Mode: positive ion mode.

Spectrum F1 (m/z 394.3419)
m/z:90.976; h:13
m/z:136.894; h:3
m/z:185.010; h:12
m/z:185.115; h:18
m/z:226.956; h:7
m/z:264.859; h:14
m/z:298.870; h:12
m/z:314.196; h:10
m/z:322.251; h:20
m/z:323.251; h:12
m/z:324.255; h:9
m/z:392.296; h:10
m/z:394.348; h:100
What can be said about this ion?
Best ion formula, uncertain: C28H44N+. This scan alone may not settle the call. RT = 9.0 min

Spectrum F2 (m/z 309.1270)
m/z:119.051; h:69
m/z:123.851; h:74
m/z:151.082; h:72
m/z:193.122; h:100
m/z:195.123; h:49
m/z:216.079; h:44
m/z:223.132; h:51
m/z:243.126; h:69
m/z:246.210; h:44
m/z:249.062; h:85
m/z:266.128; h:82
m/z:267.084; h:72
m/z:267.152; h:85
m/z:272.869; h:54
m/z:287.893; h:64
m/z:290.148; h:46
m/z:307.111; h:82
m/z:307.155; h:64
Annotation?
Best ion formula, uncertain: C14H22NaO6+. Another ion of the same compound would help confirm this. Some main peaks are unassigned, so the spectrum may be mixed. RT = 5.8 min

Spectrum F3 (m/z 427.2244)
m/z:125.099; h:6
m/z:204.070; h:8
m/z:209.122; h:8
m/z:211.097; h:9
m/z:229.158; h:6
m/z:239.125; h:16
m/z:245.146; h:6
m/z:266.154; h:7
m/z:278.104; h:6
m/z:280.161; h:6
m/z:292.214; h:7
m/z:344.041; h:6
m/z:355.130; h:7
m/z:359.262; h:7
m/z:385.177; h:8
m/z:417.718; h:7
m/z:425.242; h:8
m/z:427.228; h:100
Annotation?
Best ion formula, uncertain: C20H36NaO8+. Another ion of the same compound would help confirm this. RT = 4.1 min

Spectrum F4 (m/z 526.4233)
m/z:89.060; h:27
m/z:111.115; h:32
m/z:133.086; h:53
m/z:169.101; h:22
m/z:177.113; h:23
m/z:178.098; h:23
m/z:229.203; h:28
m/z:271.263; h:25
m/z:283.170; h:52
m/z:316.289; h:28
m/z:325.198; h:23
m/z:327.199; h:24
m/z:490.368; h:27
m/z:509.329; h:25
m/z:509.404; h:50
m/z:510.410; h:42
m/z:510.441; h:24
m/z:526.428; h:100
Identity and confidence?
Low-mass fragments fit 111.115 C8H15+, 89.060 C4H9O2+. Often a marker: 89.060 (polyethylene glycol unit); isomers are possible. RT = 6.8 min

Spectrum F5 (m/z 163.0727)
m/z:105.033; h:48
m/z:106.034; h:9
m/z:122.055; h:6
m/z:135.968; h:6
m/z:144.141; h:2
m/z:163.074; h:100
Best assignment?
Best ion formula, uncertain: C8H12NaO2+. This scan alone may not settle the call. RT = 6.1 min

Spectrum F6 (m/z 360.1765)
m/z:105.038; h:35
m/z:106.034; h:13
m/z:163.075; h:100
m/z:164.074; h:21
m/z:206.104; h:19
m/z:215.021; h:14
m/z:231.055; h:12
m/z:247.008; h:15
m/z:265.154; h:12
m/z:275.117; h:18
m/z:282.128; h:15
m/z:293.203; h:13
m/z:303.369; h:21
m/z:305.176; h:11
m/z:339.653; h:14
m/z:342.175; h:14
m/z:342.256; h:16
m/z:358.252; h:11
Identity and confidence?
Best ion formula, uncertain: C20H26NO5+. This scan alone may not settle the call. Some main peaks are unassigned, so the spectrum may be mixed. RT = 5.9 min

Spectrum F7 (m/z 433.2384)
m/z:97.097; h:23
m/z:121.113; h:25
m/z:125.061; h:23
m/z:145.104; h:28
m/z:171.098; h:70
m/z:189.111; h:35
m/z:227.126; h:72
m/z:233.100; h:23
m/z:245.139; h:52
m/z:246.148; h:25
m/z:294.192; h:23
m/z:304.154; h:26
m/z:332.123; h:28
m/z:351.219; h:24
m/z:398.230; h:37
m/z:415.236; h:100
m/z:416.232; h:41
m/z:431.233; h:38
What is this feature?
Best ion formula, uncertain: C21H37O9+. This scan alone may not settle the call. Some main peaks are unassigned, so the spectrum may be mixed. RT = 4.3 min

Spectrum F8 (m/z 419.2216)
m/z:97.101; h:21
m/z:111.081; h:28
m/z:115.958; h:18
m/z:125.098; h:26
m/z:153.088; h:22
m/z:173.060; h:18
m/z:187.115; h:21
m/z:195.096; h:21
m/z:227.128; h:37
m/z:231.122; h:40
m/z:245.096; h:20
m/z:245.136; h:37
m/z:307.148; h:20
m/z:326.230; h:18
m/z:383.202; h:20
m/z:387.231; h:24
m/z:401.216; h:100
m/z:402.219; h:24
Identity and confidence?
Neutral losses: 2 H2O to 383.202. Low-mass fragments fit 97.101 C7H13+. RT = 4.1 min

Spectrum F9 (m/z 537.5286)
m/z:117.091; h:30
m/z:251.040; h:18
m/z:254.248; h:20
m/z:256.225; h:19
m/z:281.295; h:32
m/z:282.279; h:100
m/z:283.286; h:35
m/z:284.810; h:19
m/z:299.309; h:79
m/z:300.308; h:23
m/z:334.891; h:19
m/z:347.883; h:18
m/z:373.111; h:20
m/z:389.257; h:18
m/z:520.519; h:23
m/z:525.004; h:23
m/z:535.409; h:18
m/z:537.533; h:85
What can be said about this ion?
[M+H]+ of C34H68N2O2; a weak lead is N-[2-(hexadecanoylamino)ethyl]hexadecanamide, CCCCCCCCCCCCCCCC(=O)NCCNC(=O)CCCCCCCCCCCCCCC or something close to it. This scan alone may not settle the call. (p = 0.56). RT = 8.8 min.
Ranked candidates for C34H68N2O2 [M+H]+: N-[2-(hexadecanoylamino)ethyl]hexadecanamide, CCCCCCCCCCCCCCCC(=O)NCCNC(=O)CCCCCCCCCCCCCCC (0.56) | none of these (0.44)
Peak assignments: m/z 117.091 C6H13O2+ | m/z 254.248 C16H32NO+ | m/z 256.225 C15H30NO2+ | m/z 281.295 C18H37N2+ | m/z 282.279 C18H36NO+ | m/z 299.309 C18H39N2O+ | m/z 537.533 C34H69N2O2+ (precursor)

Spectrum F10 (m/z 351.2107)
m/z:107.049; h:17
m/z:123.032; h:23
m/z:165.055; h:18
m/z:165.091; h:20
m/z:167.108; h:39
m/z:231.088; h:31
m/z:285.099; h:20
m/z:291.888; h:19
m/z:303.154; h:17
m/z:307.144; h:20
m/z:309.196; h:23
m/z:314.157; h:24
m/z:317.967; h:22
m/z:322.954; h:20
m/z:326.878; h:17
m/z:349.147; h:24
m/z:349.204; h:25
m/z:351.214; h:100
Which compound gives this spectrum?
Best ion formula, uncertain: C18H32NaO5+. Another ion of the same compound would help confirm this. RT = 4.4 min

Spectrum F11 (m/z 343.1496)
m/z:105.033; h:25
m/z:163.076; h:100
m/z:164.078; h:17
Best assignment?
[M+H]+ of C20H22O5; best candidate, uncertain: Di(propylene glycol) dibenzoate, CC(COCC(C)OC(=O)c1ccccc1)OC(=O)c1ccccc1. Class: Benzene and substituted derivatives. (p = 0.61). RT = 6.1 min.
Ranked candidates for C20H22O5 [M+H]+: Di(propylene glycol) dibenzoate, CC(COCC(C)OC(=O)c1ccccc1)OC(=O)c1ccccc1 (0.61) | 2-(2-benzoyloxypropoxy)propyl benzoate, CC(COC(=O)c1ccccc1)OCC(C)OC(=O)c1ccccc1 (0.11) | 3-(3-benzoyloxypropoxy)propyl benzoate, O=C(OCCCOCCCOC(=O)c1ccccc1)c1ccccc1 (0.10) | 2-(1-benzoyloxypropan-2-yloxy)propyl benzoate, CC(COC(=O)c1ccccc1)OC(C)COC(=O)c1ccccc1 (0.09) | none of these (0.09)
Peak assignments: m/z 105.033 C7H5O+ | m/z 163.076 C10H11O2+

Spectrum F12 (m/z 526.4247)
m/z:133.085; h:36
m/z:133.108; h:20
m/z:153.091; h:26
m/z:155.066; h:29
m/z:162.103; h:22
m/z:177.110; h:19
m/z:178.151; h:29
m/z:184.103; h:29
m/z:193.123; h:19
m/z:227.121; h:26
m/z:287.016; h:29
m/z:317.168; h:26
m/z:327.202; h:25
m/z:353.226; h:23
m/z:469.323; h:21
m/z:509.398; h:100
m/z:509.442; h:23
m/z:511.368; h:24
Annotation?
Best ion formula, uncertain: C27H60NO8+. This scan alone may not settle the call. Some main peaks are unassigned, so the spectrum may be mixed. RT = 6.7 min

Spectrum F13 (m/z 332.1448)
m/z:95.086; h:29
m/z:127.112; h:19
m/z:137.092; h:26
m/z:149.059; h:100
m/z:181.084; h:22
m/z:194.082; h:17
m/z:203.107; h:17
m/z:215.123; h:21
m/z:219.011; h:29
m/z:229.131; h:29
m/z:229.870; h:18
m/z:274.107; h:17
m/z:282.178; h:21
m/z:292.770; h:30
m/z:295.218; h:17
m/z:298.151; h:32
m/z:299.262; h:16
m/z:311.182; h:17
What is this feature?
Best ion formula, uncertain: C18H22NO5+. This scan alone may not settle the call. RT = 5.5 min

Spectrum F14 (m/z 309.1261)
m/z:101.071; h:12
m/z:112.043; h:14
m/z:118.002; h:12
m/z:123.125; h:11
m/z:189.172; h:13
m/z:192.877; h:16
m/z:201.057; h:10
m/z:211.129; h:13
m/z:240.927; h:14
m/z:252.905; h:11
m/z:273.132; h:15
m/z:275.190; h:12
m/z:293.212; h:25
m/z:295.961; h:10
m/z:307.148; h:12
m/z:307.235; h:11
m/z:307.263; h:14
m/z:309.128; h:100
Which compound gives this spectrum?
Low-mass fragments fit 101.071 C4H9N2O+. RT = 5.7 min

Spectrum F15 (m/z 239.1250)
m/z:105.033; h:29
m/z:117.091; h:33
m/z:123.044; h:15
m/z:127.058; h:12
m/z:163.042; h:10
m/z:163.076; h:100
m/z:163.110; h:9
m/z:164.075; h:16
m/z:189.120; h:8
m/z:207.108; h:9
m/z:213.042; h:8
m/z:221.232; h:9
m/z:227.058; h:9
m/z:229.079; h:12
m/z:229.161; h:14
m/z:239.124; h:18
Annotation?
C13H19O4+; most likely C13H18O4 as [M+H]+. No structure assigned. This scan alone may not settle the call. (p = 0.92). RT = 4.1 min.
Ranked candidates for C13H18O4 [M+H]+: 1-(2-hydroxypropoxy)propan-2-yl benzoate, CC(O)COCC(C)OC(=O)c1ccccc1 (0.30) | 3-(3-hydroxypropoxy)propyl benzoate, O=C(OCCCOCCCO)c1ccccc1 (0.11) | 2-(2-hydroxypropoxy)propyl benzoate, CC(O)COC(C)COC(=O)c1ccccc1 (0.05) | 1-(1-hydroxypropan-2-yloxy)propan-2-yl benzoate, CC(CO)OCC(C)OC(=O)c1ccccc1 (0.05) | 2-(1-hydroxypropan-2-yloxy)propyl benzoate, CC(CO)OC(C)COC(=O)c1ccccc1 (0.03) | none of these (0.46)
Peak assignments: m/z 105.033 C7H5O+ | m/z 117.091 C6H13O2+ | m/z 123.044 C7H7O2+ | m/z 163.076 C10H11O2+ (loss of C3H8O2)

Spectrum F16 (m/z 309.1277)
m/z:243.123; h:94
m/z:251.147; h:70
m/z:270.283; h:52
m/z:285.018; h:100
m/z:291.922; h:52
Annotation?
Best ion formula, uncertain: C14H22NaO6+. Another ion of the same compound would help confirm this. RT = 8.8 min

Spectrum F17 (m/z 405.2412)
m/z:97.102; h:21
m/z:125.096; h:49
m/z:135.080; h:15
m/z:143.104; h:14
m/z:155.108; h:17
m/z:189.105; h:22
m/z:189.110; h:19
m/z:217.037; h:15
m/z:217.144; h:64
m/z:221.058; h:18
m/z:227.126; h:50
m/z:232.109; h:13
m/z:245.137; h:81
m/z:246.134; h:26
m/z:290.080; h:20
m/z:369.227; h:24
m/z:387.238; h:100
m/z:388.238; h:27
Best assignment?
Best ion formula, uncertain: C21H35F2O5+. This scan alone may not settle the call. (p = 0.70). RT = 4.1 min.
Ranked candidates for C21H34F2O5 [M+H]+: cobiprostone, CCC(C)CC(F)(F)C1(O)CCC2C(CC(=O)C2CCCCCCC(=O)O)O1 (0.29) | none of these (0.71)
Peak assignments: m/z 97.102 C7H13+ | m/z 125.096 C8H13O+ | m/z 155.108 C9H15O2+ | m/z 217.144 C11H21O4+ | m/z 369.227 C21H31F2O3+ (loss of 2 H2O) | m/z 387.238 C21H33F2O4+ (loss of H2O)

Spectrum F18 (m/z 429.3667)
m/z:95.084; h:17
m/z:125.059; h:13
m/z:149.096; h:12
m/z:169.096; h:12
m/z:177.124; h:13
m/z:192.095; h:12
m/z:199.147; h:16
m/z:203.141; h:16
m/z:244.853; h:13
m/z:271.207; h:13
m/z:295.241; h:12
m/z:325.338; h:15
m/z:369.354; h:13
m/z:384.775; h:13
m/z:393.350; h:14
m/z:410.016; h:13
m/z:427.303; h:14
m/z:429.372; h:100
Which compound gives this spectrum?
Best ion formula, uncertain: C29H49O2+. This scan alone may not settle the call. RT = 8.6 min

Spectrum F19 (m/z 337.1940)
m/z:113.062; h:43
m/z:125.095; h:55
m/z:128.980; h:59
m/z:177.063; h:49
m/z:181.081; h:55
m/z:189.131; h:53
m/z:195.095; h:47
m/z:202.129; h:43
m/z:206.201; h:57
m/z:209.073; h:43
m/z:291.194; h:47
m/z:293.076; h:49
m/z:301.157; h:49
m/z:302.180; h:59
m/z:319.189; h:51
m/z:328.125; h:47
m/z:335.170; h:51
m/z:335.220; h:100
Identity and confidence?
Best ion formula, uncertain: C15H25N6O3+. This scan alone may not settle the call. RT = 4.0 min

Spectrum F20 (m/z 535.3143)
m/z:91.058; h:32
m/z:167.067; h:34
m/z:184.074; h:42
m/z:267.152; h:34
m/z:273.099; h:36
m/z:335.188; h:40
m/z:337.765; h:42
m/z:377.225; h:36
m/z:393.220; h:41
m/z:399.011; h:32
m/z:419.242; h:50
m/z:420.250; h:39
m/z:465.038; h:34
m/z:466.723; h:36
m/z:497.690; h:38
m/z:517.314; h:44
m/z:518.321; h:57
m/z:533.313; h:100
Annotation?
No confident match or formula. RT = 4.7 min

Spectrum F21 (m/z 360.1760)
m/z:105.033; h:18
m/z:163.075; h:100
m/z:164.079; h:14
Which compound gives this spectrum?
Ion formula C20H26NO5+; adduct and structure open. This scan alone may not settle the call. (p = 0.94). RT = 6.1 min.
Peak assignments: m/z 105.033 C7H5O+ | m/z 163.075 C10H11O2+

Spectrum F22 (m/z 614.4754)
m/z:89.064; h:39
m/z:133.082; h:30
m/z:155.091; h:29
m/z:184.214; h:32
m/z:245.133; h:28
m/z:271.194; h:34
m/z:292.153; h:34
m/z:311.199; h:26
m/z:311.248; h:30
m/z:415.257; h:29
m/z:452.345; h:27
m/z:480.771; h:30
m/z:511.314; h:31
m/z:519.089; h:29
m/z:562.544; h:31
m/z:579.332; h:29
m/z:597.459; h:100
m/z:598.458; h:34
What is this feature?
Best ion formula, uncertain: C31H68NO10+. This scan alone may not settle the call. RT = 6.8 min

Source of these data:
MS platform: maXis
Study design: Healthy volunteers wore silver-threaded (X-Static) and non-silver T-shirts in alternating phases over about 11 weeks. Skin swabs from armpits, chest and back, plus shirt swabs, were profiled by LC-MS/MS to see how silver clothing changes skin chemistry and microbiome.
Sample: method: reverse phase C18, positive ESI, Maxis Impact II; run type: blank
Dataset: Lululemon clothes study
Tags: clothes, beauty
MassIVE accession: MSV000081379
